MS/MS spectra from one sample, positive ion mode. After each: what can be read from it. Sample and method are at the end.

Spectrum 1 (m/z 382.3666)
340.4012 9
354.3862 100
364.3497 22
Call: Tentative composition C24H48NO2+. Much of the strong signal is not assigned to this ion. RT 1881 s.

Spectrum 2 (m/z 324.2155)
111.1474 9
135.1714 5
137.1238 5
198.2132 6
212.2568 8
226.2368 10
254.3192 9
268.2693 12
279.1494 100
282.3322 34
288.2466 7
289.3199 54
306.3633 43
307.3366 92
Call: Tentative composition C18H30NO4+. Much of the strong signal is not assigned to this ion. RT 1926 s.

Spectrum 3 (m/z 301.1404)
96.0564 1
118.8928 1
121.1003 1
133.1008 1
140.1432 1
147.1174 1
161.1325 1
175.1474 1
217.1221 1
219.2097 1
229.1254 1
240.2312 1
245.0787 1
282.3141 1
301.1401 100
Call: Tentative composition C16H22NaO4+. This spectrum alone may not be enough to confirm it. RT 1982 s.

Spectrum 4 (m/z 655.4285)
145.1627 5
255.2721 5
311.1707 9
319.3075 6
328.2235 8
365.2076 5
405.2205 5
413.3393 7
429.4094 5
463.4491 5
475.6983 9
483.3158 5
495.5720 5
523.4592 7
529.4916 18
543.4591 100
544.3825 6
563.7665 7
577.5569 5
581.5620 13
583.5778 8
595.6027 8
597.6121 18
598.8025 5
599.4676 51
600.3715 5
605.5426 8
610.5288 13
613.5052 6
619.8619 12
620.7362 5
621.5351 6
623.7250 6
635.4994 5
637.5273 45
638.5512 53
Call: Tentative composition C38H59N2O7+. This ion alone may not settle the call. Much of the strong signal is not assigned to this ion. RT 2119 s.

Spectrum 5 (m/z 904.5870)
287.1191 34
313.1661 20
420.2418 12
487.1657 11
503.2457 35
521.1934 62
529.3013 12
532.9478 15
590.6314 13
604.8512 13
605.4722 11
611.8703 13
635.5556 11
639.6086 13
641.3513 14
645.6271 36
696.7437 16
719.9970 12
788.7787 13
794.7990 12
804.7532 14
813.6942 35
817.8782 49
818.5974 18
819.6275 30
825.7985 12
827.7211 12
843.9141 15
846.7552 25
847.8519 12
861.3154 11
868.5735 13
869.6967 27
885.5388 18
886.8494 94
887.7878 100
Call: Tentative composition C47H87NO13P+. Much of the strong signal is not assigned to this ion. RT 2231 s.

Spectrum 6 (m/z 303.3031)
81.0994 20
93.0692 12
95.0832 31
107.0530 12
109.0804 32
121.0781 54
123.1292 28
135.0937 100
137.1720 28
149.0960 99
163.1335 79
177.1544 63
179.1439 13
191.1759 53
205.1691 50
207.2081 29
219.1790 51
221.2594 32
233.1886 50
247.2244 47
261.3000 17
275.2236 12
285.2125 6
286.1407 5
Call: Tentative composition C22H39+. This ion alone may not settle the call. Much of the strong signal is not assigned to this ion. RT 2257 s.

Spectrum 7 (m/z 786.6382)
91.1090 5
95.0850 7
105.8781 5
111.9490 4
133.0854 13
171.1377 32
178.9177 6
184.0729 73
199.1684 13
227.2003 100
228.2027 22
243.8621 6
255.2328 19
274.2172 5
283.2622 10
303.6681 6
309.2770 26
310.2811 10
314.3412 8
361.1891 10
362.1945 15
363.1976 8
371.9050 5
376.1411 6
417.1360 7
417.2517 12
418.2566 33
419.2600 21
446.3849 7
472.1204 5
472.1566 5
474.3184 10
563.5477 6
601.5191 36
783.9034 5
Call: Low-mass fragments fit 171.1377 C10H19O2+, 133.0854 C6H13O3+, 95.0850 C7H11+. RT 2283 s.

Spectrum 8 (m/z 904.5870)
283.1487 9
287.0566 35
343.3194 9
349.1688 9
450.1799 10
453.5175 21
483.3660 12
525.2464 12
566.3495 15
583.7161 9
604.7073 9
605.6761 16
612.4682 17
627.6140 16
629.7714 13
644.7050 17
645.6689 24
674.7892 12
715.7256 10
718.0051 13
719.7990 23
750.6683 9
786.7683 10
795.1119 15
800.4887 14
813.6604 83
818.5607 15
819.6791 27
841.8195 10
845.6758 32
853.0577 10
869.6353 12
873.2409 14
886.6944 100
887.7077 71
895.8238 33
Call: Tentative composition C47H87NO13P+. Much of the strong signal is not assigned to this ion. RT 2302 s.

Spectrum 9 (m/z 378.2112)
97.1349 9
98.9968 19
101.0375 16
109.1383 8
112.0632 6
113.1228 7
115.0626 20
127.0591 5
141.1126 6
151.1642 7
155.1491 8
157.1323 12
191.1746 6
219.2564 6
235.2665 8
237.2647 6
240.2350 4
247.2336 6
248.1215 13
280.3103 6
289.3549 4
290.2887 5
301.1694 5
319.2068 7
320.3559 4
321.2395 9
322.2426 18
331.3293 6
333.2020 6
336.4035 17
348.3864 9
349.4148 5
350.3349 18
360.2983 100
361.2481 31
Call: Low-mass fragments fit 141.1126 C6H13N4+, 101.0375 C8H5+. RT 2363 s.

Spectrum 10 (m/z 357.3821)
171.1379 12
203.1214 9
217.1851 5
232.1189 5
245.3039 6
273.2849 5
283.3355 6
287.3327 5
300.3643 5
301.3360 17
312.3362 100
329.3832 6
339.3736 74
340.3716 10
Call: Candidate ion formulas, none certain: C22H49N2O+ 0.80. The first would be C22H48N2O as [M+H]+. Assuming C22H49N2O+: fragments: 339.3736 C22H47N2+, 283.3355 C20H43+. RT 2399 s.

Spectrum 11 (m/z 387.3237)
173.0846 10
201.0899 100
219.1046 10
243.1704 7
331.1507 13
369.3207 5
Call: Candidate ion formulas, none certain: C26H43O2+ 0.36. RT 2434 s.

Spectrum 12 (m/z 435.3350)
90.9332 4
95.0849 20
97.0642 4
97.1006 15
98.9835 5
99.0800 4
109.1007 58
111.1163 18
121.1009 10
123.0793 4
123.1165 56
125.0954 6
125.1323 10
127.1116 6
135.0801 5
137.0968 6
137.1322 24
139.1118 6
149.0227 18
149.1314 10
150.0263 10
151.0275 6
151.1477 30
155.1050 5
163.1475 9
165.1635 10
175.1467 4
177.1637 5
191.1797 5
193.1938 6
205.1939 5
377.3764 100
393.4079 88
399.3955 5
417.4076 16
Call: Low-mass fragments fit 165.1635 C12H21+, 163.1475 C12H19+, 151.1477 C11H19+, 149.1314 C11H17+, 139.1118 C9H15O+, 137.1322 C10H17+, 127.1116 C8H15O+, 125.1323 C9H17+, 123.1165 C9H15+, 121.1009 C9H13+, 111.1163 C8H15+, 109.1007 C8H13+, 97.1006 C7H13+, 95.0849 C7H11+. RT 2481 s.

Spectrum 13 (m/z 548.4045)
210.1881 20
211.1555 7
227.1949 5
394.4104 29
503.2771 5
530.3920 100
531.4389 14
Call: Candidate ion formulas, none certain: C31H54N3O5+ 0.19. RT 2526 s.

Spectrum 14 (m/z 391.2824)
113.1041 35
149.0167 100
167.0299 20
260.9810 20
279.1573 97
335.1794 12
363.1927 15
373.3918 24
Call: Tentative composition C24H39O4+. Much of the strong signal is not assigned to this ion. RT 2555 s.

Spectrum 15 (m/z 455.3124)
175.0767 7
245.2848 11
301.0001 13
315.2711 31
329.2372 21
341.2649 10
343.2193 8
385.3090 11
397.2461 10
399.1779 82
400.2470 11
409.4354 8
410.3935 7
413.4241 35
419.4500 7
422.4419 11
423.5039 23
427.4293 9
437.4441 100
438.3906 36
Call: Tentative composition C27H44NaO4+. This ion alone may not settle the call. RT 2577 s.

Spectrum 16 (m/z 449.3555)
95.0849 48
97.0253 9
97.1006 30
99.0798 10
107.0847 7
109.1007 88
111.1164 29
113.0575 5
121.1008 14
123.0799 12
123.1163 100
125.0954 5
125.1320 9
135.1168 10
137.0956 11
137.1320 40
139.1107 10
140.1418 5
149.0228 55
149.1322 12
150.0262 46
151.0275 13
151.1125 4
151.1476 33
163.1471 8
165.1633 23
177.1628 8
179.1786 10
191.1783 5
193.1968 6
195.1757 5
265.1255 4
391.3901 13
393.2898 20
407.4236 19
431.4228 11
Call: Low-mass fragments fit 165.1633 C12H21+, 163.1471 C12H19+, 151.1476 C11H19+, 149.1322 C11H17+, 137.1320 C10H17+, 137.0956 C9H13O+, 135.1168 C10H15+, 125.1320 C9H17+, 123.1163 C9H15+, 121.1008 C9H13+, 111.1164 C8H15+, 109.1007 C8H13+, 107.0847 C8H11+, 97.1006 C7H13+, 95.0849 C7H11+. RT 2604 s.

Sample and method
Species: Homo sapiens
MS platform: LTQ Orbitrap Velos
Extract: MPLEx chloroform phase (lipids)
Time: 36 h
Material: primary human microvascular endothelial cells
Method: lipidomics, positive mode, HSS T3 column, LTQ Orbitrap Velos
Treatment: mock infection
Study: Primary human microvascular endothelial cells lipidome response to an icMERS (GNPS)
